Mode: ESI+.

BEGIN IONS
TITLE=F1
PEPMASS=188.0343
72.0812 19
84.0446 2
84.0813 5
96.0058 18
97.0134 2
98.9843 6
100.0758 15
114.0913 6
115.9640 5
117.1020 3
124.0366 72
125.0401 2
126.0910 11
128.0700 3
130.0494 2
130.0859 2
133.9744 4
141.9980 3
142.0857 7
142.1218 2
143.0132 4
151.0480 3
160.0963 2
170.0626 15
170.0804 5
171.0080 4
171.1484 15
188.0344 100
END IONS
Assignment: Likely Methionine sulfoxide, C[S+]([O-])CCC(N)C(=O)O (C5H11NO3S, [M+Na]+). Class: Carboxylic acids and derivatives. Retention 1.9 min. Energy setting: 30.
Candidates for C5H11NO3S [M+Na]+, with the chance of each: 0.83 Methionine sulfoxide, C[S+]([O-])CCC(N)C(=O)O; 0.17 something else
Annotated peaks: 72.0812 C4H10N+; 84.0813 C5H10N+; 96.0058 C2H3NNaO2+; 100.0758 C5H10NO+; 124.0366 C4H7NNaO2+; 143.0132 C4H8NaO2S+; 171.0080 C5H8NaO3S+; 188.0344 precursor

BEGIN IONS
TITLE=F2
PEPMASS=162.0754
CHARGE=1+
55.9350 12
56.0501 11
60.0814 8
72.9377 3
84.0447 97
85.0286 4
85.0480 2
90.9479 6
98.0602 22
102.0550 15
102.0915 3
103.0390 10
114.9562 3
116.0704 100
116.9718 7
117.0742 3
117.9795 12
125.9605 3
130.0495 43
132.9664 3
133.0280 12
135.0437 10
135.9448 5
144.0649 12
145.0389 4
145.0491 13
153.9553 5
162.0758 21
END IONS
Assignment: Likely Glutamic acid gamma methyl ester, COC(=O)CCC(N)C(=O)O (C6H11NO4, [M+H]+). Class: Carboxylic acids and derivatives. Retention 2.0 min. Energy setting: 30.
Candidates for C6H11NO4 [M+H]+, with the chance of each: 0.74 Glutamic acid gamma methyl ester, COC(=O)CCC(N)C(=O)O; 0.26 something else
Annotated peaks: 56.0501 C3H6N+; 60.0814 C3H10N+; 84.0447 C4H6NO+; 98.0602 C5H8NO+; 102.0550 C4H8NO2+; 103.0390 C4H7O3+; 116.0704 C5H10NO2+; 130.0495 C5H8NO3+; 144.0649 C6H10NO3+; 145.0491 C6H9O4+; 162.0758 precursor

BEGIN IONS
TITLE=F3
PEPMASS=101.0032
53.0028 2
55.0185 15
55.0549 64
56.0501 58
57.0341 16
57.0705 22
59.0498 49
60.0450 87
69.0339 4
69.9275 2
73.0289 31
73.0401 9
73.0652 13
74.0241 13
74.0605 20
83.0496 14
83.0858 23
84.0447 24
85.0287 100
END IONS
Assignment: Unknown. The spectrum may be mixed. Retention 2.0 min. Energy setting: 30.

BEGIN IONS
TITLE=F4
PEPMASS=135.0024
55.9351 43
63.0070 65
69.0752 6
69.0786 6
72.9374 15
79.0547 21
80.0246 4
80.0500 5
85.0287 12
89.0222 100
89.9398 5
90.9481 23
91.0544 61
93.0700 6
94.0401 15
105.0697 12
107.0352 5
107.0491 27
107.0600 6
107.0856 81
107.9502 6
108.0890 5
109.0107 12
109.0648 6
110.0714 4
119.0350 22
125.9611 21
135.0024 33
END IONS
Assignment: No annotation. Retention 2.0 min. Energy setting: 30.

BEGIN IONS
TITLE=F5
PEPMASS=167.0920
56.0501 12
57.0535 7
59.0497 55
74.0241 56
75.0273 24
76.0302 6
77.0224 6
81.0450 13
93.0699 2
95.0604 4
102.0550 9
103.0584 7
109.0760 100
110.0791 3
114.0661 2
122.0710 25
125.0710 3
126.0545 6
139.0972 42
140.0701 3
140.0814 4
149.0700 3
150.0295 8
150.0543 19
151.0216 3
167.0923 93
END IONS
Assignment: Ion C7H11N4O+, likely [M+H]+ of C7H10N4O; structure open. The spectrum may be mixed. Retention 2.1 min. Energy setting: 30.
Candidates for C7H10N4O [M+H]+, with the chance of each: 0.50 4-amino-5-formamidomethyl-2-methylpyrimidine, Cc1ncc(CNC=O)c(N)n1; 0.50 something else
Annotated peaks: 56.0501 C3H6N+; 59.0497 C3H7O+; 81.0450 C4H5N2+; 95.0604 C5H7N2+; 109.0760 C6H9N2+; 122.0710 C6H8N3+; 139.0972 C6H11N4+; 140.0814 C6H10N3O+; 167.0923 precursor

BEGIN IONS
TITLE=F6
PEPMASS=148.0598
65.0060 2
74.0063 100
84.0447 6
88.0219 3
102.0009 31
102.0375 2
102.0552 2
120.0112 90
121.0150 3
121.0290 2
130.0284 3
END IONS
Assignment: Composition C5H10NO4+; not identified further. Much of the strong signal is not assigned to this ion. The spectrum may be mixed. Retention 2.0 min. Energy setting: 30.

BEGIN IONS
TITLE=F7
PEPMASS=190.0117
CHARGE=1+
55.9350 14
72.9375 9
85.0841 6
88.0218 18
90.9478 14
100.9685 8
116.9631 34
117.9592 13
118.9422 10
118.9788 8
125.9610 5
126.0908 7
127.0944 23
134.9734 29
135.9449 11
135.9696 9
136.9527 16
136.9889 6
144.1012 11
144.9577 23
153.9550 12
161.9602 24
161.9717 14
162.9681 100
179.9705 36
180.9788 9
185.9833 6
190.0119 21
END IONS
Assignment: Composition C5H5KN5O+; not identified further. This ion alone may not settle the call. Much of the strong signal is not assigned to this ion. Retention 2.1 min. Energy setting: 30.

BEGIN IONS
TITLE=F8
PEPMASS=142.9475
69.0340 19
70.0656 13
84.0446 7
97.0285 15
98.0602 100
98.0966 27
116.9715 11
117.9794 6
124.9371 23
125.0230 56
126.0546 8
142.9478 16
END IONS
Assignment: Unassigned. The spectrum may be mixed. Retention 2.0 min. Energy setting: 30.

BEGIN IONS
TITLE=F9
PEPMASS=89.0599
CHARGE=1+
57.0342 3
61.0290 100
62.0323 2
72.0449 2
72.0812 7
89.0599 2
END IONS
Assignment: Ion C4H9O2+, likely [M+H]+ of C4H8O2; structure open. Retention 2.0 min. Energy setting: 30.
Candidates for C4H8O2 [M+H]+, with the chance of each: 0.41 Ethyl acetate, CCOC(C)=O; 0.05 2-methoxy-3-methyloxirane, COC1OC1C; 0.04 2-methyloxetan-2-ol, CC1(O)CCO1; 0.50 something else
Annotated peaks: 61.0290 C2H5O2+; 89.0599 precursor

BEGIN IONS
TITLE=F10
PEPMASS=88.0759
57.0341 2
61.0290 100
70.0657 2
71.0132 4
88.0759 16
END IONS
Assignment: Tentative composition C4H10NO+. Much of the strong signal is not assigned to this ion. Retention 2.0 min. Energy setting: 30.

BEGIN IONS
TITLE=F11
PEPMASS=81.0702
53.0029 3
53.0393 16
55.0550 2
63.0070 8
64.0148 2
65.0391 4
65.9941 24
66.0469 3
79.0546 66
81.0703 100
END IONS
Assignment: Precursor loses C2H4 to 53.0393. Low-mass fragments fit 79.0546 C6H7+. Retention 2.0 min. Energy setting: 30.

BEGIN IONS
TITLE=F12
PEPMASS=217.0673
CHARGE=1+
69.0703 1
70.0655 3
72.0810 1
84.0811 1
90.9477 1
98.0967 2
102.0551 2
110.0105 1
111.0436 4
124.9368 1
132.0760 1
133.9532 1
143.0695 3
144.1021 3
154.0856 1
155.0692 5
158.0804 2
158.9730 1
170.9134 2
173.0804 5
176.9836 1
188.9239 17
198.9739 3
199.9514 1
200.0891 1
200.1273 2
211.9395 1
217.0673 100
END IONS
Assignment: Unknown. Retention 2.1 min. Energy setting: 30.

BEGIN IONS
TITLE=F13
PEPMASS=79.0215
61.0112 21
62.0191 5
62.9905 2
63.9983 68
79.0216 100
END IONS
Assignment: Tentative composition C2H7OS+. Retention 1.9 min. Energy setting: 30.
Candidates for C2H6OS [M+H]+, with the chance of each: 0.41 Dimethyl sulfoxide, C[S+](C)[O-]; 0.04 2-Mercaptoethanol, OCCS; 0.55 something else
Annotated peaks: 61.0112 C2H5S+; 79.0216 precursor

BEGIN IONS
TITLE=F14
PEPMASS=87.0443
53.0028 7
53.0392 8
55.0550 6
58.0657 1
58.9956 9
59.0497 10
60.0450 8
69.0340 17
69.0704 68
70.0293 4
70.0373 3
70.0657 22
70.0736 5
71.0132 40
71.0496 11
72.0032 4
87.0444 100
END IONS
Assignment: Low-mass fragments fit 71.0496 C4H7O+, 71.0132 C3H3O2+. The spectrum may be mixed. Retention 2.0 min. Energy setting: 30.

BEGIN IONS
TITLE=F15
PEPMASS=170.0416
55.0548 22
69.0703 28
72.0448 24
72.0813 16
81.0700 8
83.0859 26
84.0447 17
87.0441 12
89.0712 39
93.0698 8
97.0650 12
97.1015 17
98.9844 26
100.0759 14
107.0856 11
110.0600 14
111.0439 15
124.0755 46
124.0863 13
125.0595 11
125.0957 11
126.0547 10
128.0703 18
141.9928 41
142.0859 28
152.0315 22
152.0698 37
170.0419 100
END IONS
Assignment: Composition C5H9NNaO4+; not identified further. This scan alone may not settle the call. Retention 1.9 min. Energy setting: 30.

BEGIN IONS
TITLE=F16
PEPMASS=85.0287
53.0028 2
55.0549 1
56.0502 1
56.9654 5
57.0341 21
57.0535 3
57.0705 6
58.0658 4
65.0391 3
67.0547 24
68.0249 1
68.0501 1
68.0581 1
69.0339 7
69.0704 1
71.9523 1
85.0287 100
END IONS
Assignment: Precursor loses CO to 57.0341. Low-mass fragments fit 69.0339 C4H5O+. The spectrum may be mixed. Retention 2.1 min. Energy setting: 30.

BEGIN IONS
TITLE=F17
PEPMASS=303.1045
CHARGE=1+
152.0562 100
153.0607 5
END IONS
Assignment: Likely guanine, Nc1nc(O)c2[nH]cnc2n1 (C5H5N5O, [2M+H]+). Class: Imidazopyrimidines. This ion alone may not settle the call. Retention 2.1 min. Energy setting: 30.
Annotated peaks: 152.0562 C5H6N5O+

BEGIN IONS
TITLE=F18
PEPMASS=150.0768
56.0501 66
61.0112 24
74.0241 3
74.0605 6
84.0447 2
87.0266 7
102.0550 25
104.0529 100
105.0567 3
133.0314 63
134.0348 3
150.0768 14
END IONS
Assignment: Tentative composition C6H8N5+. Much of the strong signal is not assigned to this ion. The spectrum may be mixed. Retention 2.0 min. Energy setting: 30.

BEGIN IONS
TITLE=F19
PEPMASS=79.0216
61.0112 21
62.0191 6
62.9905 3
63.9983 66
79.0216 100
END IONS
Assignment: Tentative composition C2H7OS+. Retention 2.0 min. Energy setting: 30.
Candidates for C2H6OS [M+H]+, with the chance of each: 0.41 Dimethyl sulfoxide, C[S+](C)[O-]; 0.04 2-Mercaptoethanol, OCCS; 0.55 something else
Annotated peaks: 61.0112 C2H5S+; 62.9905 CH3OS+; 79.0216 precursor

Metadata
Organism: Homo sapiens
This injection: treatment: nicotinamide 10 mM for 6 h, then pyruvate deprivation; material: colorectal cancer cells; time: 72 h pyruvate deprivation; method: positive mode, HSS T3 reversed phase; strain: RKO; sample source: cell
Title: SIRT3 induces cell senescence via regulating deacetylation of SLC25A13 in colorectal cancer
